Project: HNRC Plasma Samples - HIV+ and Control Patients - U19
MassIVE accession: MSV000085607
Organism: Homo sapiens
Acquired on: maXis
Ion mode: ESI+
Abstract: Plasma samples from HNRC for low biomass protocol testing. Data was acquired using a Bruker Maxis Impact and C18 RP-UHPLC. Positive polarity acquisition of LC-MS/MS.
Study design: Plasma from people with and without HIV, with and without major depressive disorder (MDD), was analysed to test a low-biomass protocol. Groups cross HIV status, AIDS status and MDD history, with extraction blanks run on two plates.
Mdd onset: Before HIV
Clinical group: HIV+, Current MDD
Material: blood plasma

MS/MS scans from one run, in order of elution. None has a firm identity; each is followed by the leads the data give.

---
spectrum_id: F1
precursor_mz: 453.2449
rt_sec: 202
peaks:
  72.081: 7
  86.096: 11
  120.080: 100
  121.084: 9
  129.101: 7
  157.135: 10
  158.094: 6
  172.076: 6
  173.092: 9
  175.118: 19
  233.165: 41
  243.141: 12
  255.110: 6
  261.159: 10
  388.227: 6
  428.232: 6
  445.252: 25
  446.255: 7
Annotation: Low-mass fragments fit 173.092 C7H13N2O3+, 120.080 C8H10N+, 86.096 C5H12N+, 72.081 C4H10N+. Commonly read as 120.080 (phenylalanine immonium), though other structures fit.

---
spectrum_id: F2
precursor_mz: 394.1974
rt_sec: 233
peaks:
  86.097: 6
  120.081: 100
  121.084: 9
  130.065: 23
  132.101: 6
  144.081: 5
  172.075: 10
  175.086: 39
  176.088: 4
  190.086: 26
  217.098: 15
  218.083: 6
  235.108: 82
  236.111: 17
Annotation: Ion C19H28N3O6+, likely [M+H]+ of C19H27N3O6; structure open. Likely class: Polypeptides.
Possible structures for C19H27N3O6 [M+H]+ (probability): Asp-Phe-Leu, CC(C)CC(NC(=O)C(Cc1ccccc1)NC(=O)C(N)CC(=O)O)C(=O)O: 30% | Asp-Phe-Ile, CCC(C)C(NC(=O)C(Cc1ccccc1)NC(=O)C(N)CC(=O)O)C(=O)O: 18% | other: 52%
Peaks: 235.108 = C12H15N2O3+ | 217.098 = C12H13N2O2+ | 190.086 = C11H12NO2+ | 175.086 = C10H11N2O+ | 172.075 = C11H10NO+ | 144.081 = C10H10N+ | 130.065 = C9H8N+ | 120.081 = C8H10N+ | 86.097 = C5H12N+

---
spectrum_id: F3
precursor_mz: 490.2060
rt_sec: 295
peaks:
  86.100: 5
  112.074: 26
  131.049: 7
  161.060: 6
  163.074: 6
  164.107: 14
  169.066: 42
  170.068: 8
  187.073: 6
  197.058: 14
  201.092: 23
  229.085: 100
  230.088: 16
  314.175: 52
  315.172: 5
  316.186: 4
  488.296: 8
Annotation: Ion C25H32NO9+, likely [M+H]+ of C25H31NO9; structure open. Likely class: Organooxygen compounds.
Possible structures for C25H31NO9 [M+H]+ (probability): COc1cc(C=CC=CC=CC(=O)N2CCCCC2)ccc1OC1OC(C(=O)O)C(O)C(O)C1O (in silico): 15% | other: 85%
Peaks: 314.175 = C19H24NO3+ | 229.085 = C14H13O3+ | 201.092 = C13H13O2+ | 197.058 = C13H9O2+ | 164.107 = C10H14NO+ | 163.074 = C10H11O2+ | 161.060 = C10H9O2+ | 131.049 = C9H7O+

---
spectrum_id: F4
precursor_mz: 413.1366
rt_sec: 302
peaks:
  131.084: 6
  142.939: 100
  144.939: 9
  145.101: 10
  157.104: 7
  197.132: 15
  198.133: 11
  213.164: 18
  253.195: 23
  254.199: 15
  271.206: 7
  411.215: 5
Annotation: Candidate ion formulas, none certain: C20H26ClO7+ (56% of fragment height). Low-mass fragments fit 145.101 C11H13+.

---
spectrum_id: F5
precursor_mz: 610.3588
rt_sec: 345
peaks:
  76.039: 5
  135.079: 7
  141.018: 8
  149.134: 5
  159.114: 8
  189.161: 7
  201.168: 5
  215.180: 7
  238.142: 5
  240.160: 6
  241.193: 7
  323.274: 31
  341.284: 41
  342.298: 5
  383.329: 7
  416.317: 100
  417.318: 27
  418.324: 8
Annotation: Tentatively CC(CCC(=O)NCC(=O)O)C1CCC2C3CCC4CC(OC5OC(C(=O)O)C(O)C(O)C5O)CCC4(C)C3CCC12C or a related isomer (C32H51NO10, [M+H]+). Likely class: Steroids and steroid derivatives.
Possible structures for C32H51NO10 [M+H]+ (probability): CC(CCC(=O)NCC(=O)O)C1CCC2C3CCC4CC(OC5OC(C(=O)O)C(O)C(O)C5O)CCC4(C)C3CCC12C: 57% | other: 43%
Peaks: 416.317 = C26H42NO3+ | 383.329 = C27H43O+ | 342.298 = C20H40NO3+ | 341.284 = C24H37O+ | 323.274 = C24H35+ | 240.160 = C13H22NO3+ | 215.180 = C16H23+ | 141.018 = C6H5O4+ | 135.079 = C9H11O+ | 76.039 = C2H6NO2+

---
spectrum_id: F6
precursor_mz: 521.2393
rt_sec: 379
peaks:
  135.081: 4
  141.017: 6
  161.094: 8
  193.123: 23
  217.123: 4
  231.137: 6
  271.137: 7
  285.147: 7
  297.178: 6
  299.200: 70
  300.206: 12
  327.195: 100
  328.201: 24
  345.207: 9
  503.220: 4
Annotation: Tentatively CCCCCc1cc(O)c2c(c1)OC(C)(C)C1CCC(C(=O)OC3OC(C(=O)O)C(O)C(O)C3O)=CC21 or a related isomer (C27H36O10, [M+H]+).
Possible structures for C27H36O10 [M+H]+ (probability): CCCCCc1cc(O)c2c(c1)OC(C)(C)C1CCC(C(=O)OC3OC(C(=O)O)C(O)C(O)C3O)=CC21: 52% | other: 48%
Peaks: 345.207 = C21H29O4+ | 327.195 = C21H27O3+ | 299.200 = C20H27O2+ | 285.147 = C18H21O3+ | 271.137 = C10H23O8+ | 231.137 = C15H19O2+ | 217.123 = C14H17O2+ | 193.123 = C12H17O2+ | 141.017 = C6H5O4+ | 135.081 = C9H11O+

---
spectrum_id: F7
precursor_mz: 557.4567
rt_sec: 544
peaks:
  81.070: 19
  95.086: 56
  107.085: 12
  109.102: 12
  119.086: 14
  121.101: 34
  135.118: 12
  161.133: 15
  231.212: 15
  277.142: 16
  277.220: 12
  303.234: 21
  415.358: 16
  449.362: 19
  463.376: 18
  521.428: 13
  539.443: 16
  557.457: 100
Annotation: Best ion formula, uncertain: C36H61O4+.
Peaks: 557.457 = C36H61O4+ precursor | 539.443 = C36H59O3+ (H2O lost) | 463.376 = C29H51O4+ (C7H10 lost) | 449.362 = C28H49O4+ | 415.358 = C28H47O2+ | 277.142 = C16H21O4+ | 161.133 = C12H17+ | 121.101 = C9H13+ | 119.086 = C9H11+ | 109.102 = C8H13+ | 107.085 = C8H11+ | 95.086 = C7H11+ | 81.070 = C6H9+

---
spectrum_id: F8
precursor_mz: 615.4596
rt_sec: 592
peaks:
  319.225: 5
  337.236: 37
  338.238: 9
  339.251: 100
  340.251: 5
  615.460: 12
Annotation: Best ion formula, uncertain: C36H64NaO6+. This spectrum alone may not be enough to confirm it.
